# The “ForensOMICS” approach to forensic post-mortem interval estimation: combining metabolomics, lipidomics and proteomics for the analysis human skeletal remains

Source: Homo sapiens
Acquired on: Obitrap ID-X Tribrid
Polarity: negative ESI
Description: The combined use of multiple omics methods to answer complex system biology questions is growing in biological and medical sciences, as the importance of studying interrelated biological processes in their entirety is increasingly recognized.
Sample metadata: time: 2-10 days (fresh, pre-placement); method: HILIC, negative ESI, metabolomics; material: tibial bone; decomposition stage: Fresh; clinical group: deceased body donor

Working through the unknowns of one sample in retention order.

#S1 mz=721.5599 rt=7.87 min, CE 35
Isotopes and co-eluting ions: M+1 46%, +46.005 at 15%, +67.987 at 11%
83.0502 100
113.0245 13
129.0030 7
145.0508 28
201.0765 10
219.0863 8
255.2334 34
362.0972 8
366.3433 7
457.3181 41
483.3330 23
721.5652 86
Tentative composition C43H77O8-.
Peak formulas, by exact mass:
- 83.0502: C5H7O-
- 113.0245: C5H5O3-
- 129.0030: CH5O7-
- 145.0508: C6H9O4-
- 201.0765: C9H13O5-
- 219.0863: C9H15O6-
- 255.2334: C16H31O2-
- 457.3181: C25H45O7-
- 483.3330: C27H47O7-
- 721.5652: precursor

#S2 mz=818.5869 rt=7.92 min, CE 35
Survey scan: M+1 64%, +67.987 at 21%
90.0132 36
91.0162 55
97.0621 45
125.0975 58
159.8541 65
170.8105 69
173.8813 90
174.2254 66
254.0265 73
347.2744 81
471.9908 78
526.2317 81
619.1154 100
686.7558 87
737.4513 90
Ion formula C44H85NO10P-; adduct and structure open. A better scan would help confirm this. Much of the strong signal is not assigned to this ion.

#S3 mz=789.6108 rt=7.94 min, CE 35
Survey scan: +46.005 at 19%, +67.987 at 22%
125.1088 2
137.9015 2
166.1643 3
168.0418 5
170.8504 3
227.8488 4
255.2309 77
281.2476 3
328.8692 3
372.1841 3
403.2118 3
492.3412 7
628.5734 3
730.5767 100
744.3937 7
Probably SM 37:1;O2, C42H85N2O6P, as [M+HCOO]-. A better scan would help confirm this. Estimated probability 0.81.
Peak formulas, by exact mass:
- 168.0418: C4H11NO4P-
- 255.2309: C16H31O2-
- 492.3412: C25H51NO6P-
- 730.5767: C41H81NO7P- loss of C2H5NO

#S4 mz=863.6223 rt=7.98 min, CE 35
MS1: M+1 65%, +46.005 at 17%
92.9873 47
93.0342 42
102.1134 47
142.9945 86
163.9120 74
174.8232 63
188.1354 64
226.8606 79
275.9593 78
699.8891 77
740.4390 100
Ion formula C47H89N2NaO8P-; adduct and structure open. Another ion of the same compound would help confirm this. Much of the strong signal is not assigned to this ion.

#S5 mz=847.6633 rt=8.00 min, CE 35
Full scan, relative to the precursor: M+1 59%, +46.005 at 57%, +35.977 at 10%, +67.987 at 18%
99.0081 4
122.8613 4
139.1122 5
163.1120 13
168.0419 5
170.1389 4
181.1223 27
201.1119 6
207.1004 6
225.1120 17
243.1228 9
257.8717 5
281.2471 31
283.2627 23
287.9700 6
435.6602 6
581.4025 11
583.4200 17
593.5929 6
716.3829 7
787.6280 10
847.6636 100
Tentative composition C51H91O9-.
Peak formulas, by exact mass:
- 99.0081: C4H3O3-
- 139.1122: C9H15O-
- 163.1120: C11H15O-
- 181.1223: C11H17O2-
- 201.1119: C10H17O4-
- 207.1004: C12H15O3-
- 225.1120: C12H17O4-
- 243.1228: C12H19O5-
- 281.2471: C18H33O2-
- 283.2627: C18H35O2-
- 581.4025: C33H57O8-
- 583.4200: C33H59O8-
- 847.6636: precursor

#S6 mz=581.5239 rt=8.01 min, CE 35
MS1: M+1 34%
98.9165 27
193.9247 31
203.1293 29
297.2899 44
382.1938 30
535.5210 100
Tentative composition C35H69N2O4-. Estimated probability 0.75.
Peak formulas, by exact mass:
- 203.1293: C10H19O4-
- 297.2899: C18H37N2O-
- 535.5210: C34H67N2O2- loss of CH2O2

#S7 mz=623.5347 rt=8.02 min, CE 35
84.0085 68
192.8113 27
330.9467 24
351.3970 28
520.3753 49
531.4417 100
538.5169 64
Candidate ion formulas, none certain: C37H71N2O5- 0.31. The spectrum may be mixed.

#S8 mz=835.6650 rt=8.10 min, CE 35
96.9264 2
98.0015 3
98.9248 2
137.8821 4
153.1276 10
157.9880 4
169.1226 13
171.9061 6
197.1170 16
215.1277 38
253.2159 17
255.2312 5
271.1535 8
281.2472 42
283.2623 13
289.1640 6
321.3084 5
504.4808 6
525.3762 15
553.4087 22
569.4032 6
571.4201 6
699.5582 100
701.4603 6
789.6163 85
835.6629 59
Tentative composition C50H91O9-. Estimated probability 0.88. The spectrum may be mixed.
Peak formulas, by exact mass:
- 153.1276: C10H17O-
- 169.1226: C10H17O2-
- 197.1170: C11H17O3-
- 215.1277: C11H19O4-
- 253.2159: C16H29O2-
- 255.2312: C16H31O2-
- 271.1535: C14H23O5-
- 281.2472: C18H33O2-
- 283.2623: C18H35O2-
- 289.1640: C14H25O6-
- 525.3762: C30H53O7-
- 553.4087: C32H57O7-
- 569.4032: C32H57O8-
- 571.4201: C32H59O8-
- 789.6163: C48H85O8- loss of C2H6O
- 835.6629: precursor
